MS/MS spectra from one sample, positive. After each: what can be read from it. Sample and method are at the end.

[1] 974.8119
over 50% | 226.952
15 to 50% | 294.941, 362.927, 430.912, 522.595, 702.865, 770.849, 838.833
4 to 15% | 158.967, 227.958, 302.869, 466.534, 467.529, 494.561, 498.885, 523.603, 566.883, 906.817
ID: Best ion formula, uncertain: C63H108NO6+. A better scan would help confirm this. Some main peaks are unassigned, so the spectrum may be mixed. Elutes at 12.5 min.

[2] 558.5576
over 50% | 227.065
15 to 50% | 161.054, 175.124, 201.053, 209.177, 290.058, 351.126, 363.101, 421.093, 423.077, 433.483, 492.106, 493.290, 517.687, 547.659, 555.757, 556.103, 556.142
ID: Best ion formula, uncertain: C36H73NNaO+. Another ion of the same compound would help confirm this. Elutes at 12.1 min.

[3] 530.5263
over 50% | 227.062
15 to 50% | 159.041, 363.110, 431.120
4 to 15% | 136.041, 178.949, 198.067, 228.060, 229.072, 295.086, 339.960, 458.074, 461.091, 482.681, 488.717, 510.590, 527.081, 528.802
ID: Best ion formula, uncertain: C34H69NNaO+. Another ion of the same compound would help confirm this. Some main peaks are unassigned, so the spectrum may be mixed. Elutes at 11.4 min.

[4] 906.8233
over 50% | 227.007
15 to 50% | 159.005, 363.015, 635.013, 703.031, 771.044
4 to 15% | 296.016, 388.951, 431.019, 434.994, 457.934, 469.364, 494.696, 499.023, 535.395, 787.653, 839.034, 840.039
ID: Likely salt cluster ion: C13H13O26Na14+. A better scan would help confirm this. Estimated probability 0.88. Elutes at 10.8 min.

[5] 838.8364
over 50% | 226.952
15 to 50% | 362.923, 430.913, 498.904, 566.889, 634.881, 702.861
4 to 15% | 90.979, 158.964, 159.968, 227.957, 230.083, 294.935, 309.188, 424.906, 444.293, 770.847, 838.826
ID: Likely salt cluster ion: C12H8O20F6Na11+. Estimated probability 0.77. Elutes at 10.6 min.

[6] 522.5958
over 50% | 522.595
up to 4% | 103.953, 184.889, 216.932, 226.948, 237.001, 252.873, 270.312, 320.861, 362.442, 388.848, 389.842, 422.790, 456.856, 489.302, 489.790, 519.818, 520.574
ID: Best ion formula, uncertain: C36H76N+. A better scan would help confirm this. Elutes at 10.7 min.

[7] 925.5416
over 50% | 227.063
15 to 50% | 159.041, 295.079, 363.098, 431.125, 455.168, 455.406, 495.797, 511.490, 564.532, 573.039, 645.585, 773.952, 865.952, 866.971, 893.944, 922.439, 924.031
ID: Best ion formula, uncertain: C55H74N4NaO7+. Another ion of the same compound would help confirm this. Elutes at 11.6 min.

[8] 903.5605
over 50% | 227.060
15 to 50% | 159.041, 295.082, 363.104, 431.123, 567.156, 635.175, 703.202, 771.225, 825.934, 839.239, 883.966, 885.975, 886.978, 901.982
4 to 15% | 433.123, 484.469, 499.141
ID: Best ion formula, uncertain: C55H75N4O7+. A better scan would help confirm this. Elutes at 12.1 min.

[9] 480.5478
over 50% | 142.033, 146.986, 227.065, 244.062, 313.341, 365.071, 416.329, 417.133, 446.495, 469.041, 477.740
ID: Best ion formula, uncertain: C33H70N+. A better scan would help confirm this. Elutes at 11.1 min.

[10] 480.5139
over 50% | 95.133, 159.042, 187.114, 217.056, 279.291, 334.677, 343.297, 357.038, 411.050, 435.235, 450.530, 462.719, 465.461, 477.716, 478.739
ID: Best ion formula, uncertain: C32H66NO+. A better scan would help confirm this. Elutes at 11.6 min.

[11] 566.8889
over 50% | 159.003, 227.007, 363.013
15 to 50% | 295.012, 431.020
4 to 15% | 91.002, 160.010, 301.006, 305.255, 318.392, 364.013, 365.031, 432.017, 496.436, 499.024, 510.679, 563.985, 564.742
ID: Reads as inorganic or metal-containing ion. A better scan would help confirm this. Estimated probability 0.68. Elutes at 10.8 min.

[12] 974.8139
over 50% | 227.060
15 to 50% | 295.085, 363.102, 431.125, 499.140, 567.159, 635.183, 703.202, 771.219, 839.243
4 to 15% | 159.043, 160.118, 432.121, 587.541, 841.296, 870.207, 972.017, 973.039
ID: Best ion formula, uncertain: C63H108NO6+. Elutes at 12.0 min.

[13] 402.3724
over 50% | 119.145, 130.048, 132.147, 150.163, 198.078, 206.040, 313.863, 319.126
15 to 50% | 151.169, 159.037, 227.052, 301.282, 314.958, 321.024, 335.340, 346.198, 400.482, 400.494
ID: Best ion formula, uncertain: C27H48NO+. A better scan would help confirm this. Some main peaks are unassigned, so the spectrum may be mixed. Elutes at 11.3 min.

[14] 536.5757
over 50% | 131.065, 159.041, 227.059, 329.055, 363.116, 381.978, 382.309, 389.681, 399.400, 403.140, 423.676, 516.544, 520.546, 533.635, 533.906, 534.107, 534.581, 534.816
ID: Best ion formula, uncertain: C36H74NO+. A better scan would help confirm this. Elutes at 12.3 min.

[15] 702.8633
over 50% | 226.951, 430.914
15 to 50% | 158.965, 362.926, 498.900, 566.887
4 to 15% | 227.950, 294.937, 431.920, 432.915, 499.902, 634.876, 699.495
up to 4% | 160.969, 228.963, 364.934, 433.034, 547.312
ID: Likely salt cluster ion: C10H6O16F6Na9+. Estimated probability 0.91. Elutes at 12.5 min.

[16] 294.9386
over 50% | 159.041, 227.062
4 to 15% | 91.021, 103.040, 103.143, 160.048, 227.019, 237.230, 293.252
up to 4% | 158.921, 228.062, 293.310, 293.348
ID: Reads as inorganic or metal-containing ion. A better scan would help confirm this. Estimated probability 0.52. Elutes at 12.0 min.

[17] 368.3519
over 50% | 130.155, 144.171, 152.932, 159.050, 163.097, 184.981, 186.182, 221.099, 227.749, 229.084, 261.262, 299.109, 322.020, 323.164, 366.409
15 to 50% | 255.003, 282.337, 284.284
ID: Best ion formula, uncertain: C23H46NO2+. A better scan would help confirm this. Some main peaks are unassigned, so the spectrum may be mixed. Elutes at 11.1 min.

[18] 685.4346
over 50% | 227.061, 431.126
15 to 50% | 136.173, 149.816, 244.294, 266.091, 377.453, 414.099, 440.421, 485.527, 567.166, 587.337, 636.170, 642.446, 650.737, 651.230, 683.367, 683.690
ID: Best ion formula, uncertain: C42H63NaO4P+. Another ion of the same compound would help confirm this. Elutes at 12.3 min.

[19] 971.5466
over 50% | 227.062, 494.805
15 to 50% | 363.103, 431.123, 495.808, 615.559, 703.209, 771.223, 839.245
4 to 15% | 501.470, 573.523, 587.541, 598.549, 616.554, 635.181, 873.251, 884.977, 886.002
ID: Best ion formula, uncertain: C56H76N4NaO9+. Another ion of the same compound would help confirm this. Elutes at 11.6 min.

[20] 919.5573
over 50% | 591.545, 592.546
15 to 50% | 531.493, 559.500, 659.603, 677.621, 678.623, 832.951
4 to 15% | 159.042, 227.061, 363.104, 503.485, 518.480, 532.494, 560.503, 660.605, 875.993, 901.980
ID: Best ion formula, uncertain: C47H85O13P2+. A better scan would help confirm this. Estimated probability 0.72. Elutes at 11.7 min.
Peak assignments: 659.603 = C43H79O4+

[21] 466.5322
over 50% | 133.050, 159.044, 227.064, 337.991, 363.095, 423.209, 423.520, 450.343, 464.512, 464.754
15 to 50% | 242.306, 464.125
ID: Best ion formula, uncertain: C32H68N+. A better scan would help confirm this. Elutes at 11.8 min.

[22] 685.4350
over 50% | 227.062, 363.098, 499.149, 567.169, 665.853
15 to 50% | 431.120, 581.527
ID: Composition C42H63NaO4P+; not identified further. Another ion of the same compound would help confirm this. Elutes at 11.8 min.

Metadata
Species: Cyanobacteria
Instrument: maXis
Preparation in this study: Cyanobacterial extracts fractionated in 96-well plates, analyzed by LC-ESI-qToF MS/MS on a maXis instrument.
Method: LC-ESI-qToF MS/MS, maXis
Study: Cyanobacteria
MassIVE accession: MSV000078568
